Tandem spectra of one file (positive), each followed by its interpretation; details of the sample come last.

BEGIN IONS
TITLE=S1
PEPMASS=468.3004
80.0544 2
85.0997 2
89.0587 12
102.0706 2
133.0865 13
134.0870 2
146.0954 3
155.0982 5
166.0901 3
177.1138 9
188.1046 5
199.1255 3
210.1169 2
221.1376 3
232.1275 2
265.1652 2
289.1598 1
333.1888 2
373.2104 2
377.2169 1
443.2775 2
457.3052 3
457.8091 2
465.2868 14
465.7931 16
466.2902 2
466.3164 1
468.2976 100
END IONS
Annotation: Low-mass fragments fit 146.0954 C10H12N+. It comes off at 379 s.

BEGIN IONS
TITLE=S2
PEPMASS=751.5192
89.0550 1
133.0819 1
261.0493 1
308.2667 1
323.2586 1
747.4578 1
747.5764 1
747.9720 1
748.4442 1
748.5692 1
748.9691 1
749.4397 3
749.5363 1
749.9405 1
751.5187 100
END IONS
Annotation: Best ion formula, uncertain: C37H76NaO13+. Another ion of the same compound would help confirm this. It comes off at 393 s.

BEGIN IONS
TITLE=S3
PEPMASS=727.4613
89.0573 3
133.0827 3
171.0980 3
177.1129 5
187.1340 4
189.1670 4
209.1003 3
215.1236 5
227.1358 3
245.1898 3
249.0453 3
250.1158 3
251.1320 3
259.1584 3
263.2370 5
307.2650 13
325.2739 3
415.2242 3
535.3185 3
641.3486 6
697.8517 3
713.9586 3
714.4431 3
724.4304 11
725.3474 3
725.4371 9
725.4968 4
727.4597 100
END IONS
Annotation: Best ion formula, uncertain: C39H67O12+. A better scan would help confirm this. It comes off at 370 s.

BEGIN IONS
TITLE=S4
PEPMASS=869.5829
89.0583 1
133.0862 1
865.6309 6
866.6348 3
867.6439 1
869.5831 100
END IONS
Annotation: Best ion formula, uncertain: C42H86NaO16+. Another ion of the same compound would help confirm this. It comes off at 380 s.

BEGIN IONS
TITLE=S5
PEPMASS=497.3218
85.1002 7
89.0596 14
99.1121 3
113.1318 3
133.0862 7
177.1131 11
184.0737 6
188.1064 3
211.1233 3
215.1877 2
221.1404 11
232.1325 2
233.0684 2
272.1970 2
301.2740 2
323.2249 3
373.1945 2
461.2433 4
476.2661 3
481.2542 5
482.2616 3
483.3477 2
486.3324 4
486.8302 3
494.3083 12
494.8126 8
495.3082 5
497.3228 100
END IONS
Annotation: Low-mass fragments fit 133.0862 C6H13O3+, 113.1318 C8H17+, 89.0596 C4H9O2+. Often a marker: 133.0862 (polyethylene glycol unit), 89.0596 (polyethylene glycol unit); isomers are possible. It comes off at 389 s.

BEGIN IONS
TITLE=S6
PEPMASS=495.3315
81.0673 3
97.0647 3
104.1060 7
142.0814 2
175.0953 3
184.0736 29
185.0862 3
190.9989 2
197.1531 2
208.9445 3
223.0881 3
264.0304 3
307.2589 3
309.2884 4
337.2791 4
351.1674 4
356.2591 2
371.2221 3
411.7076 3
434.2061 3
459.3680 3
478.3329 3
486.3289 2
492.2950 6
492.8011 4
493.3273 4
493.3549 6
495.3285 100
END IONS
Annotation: Low-mass fragments fit 104.1060 C5H14NO+, 97.0647 C6H9O+. Often a marker: 104.1060 (choline); isomers are possible. It comes off at 376 s.

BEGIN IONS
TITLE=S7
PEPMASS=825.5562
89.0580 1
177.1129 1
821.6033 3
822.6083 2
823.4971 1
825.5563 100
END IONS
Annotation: Best ion formula, uncertain: C40H82NaO15+. Another ion of the same compound would help confirm this. It comes off at 380 s.

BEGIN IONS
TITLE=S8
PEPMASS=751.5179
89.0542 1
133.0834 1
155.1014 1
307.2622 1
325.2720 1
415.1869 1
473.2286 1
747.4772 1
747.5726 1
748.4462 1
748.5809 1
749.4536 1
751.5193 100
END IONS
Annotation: Best ion formula, uncertain: C37H76NaO13+. Another ion of the same compound would help confirm this. It comes off at 394 s.

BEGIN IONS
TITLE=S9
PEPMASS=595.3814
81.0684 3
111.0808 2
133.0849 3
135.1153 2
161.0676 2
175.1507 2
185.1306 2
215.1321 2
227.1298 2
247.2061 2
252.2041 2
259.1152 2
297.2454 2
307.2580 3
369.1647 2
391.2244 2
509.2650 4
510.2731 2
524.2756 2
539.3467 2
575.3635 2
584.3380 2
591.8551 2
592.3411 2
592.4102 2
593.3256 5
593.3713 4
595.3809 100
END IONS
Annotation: Best ion formula, uncertain: C33H55O9+. A better scan would help confirm this. It comes off at 373 s.

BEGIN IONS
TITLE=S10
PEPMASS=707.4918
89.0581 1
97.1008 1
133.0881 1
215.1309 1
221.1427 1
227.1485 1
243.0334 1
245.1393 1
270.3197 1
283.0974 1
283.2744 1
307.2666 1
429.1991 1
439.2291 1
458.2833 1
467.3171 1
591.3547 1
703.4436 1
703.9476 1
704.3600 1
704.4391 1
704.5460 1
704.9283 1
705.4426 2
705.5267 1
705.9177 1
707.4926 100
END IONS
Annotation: Best ion formula, uncertain: C35H72NaO12+. Another ion of the same compound would help confirm this. It comes off at 394 s.

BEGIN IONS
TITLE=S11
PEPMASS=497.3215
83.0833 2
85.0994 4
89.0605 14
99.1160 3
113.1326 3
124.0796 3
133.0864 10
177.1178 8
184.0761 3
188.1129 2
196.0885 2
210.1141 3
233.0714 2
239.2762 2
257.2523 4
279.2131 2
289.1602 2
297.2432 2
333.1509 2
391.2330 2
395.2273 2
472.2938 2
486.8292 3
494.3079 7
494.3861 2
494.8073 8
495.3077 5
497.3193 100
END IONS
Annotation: Low-mass fragments fit 133.0864 C6H13O3+, 113.1326 C8H17+, 99.1160 C7H15+. Often a marker: 133.0864 (polyethylene glycol unit); isomers are possible. It comes off at 391 s.

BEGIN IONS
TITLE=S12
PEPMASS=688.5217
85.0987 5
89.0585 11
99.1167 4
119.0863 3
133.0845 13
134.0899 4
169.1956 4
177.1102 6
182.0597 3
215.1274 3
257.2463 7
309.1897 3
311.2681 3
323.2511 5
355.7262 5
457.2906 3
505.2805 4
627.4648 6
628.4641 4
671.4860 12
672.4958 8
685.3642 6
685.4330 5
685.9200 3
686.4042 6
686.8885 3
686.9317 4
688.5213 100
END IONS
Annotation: Best ion formula, uncertain: C34H74NO12+. It comes off at 384 s.

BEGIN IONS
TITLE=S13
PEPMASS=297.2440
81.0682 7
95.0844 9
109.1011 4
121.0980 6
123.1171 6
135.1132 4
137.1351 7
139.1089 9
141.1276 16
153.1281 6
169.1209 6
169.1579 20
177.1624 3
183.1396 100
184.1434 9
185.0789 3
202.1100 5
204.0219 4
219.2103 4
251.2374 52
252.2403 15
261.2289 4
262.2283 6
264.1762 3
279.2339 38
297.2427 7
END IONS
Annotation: Precursor loses H2O to 279.2339, CH2O2 to 251.2374. Low-mass fragments fit 141.1276 C9H17O+, 123.1171 C9H15+. It comes off at 371 s.

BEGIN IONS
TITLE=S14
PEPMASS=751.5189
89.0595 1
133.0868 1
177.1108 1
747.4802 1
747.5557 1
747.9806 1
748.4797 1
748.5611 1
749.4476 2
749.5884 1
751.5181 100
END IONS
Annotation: Best ion formula, uncertain: C37H76NaO13+. Another ion of the same compound would help confirm this. It comes off at 395 s.

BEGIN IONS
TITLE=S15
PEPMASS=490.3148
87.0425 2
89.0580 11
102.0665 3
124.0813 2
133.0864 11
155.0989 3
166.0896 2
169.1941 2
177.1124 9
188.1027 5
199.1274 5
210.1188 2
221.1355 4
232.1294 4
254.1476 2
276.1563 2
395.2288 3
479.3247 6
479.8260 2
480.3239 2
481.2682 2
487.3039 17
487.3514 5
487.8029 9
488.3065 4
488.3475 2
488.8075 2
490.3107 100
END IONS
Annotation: Low-mass fragments fit 169.1941 C12H25+, 133.0864 C6H13O3+. Often a marker: 133.0864 (polyethylene glycol unit); isomers are possible. It comes off at 378 s.

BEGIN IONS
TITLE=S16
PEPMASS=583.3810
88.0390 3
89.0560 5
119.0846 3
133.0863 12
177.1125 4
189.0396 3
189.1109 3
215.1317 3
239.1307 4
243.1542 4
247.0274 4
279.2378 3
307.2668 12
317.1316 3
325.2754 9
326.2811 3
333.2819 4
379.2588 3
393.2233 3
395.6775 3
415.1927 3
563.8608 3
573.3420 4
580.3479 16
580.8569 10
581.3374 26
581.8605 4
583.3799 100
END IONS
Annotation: Low-mass fragments fit 133.0863 C6H13O3+, 119.0846 C9H11+, 88.0390 C3H6NO2+. Often a marker: 133.0863 (polyethylene glycol unit); isomers are possible. It comes off at 371 s.

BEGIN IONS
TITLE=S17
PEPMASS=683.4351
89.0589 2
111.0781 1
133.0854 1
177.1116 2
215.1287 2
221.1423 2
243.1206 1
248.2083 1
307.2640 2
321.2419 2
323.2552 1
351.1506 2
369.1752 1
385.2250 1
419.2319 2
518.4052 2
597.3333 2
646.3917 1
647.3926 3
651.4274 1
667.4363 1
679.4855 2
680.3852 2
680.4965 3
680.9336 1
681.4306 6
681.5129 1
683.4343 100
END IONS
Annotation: Best ion formula, uncertain: C37H63O11+. A better scan would help confirm this. It comes off at 373 s.

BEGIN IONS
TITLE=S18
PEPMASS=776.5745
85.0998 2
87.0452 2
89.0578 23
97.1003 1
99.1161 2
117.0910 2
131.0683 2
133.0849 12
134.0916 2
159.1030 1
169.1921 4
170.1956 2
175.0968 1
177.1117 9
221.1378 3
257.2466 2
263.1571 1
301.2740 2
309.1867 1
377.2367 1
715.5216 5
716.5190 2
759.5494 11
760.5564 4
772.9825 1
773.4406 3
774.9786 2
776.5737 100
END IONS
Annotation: Best ion formula, uncertain: C38H82NO14+. A better scan would help confirm this. It comes off at 382 s.

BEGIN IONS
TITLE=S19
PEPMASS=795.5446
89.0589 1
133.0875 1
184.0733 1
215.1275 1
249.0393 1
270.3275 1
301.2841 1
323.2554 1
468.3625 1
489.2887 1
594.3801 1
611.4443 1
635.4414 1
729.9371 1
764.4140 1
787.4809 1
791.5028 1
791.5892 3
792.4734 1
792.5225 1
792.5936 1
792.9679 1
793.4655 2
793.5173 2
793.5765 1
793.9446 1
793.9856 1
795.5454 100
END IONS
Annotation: Best ion formula, uncertain: C39H80NaO14+. Another ion of the same compound would help confirm this. It comes off at 392 s.
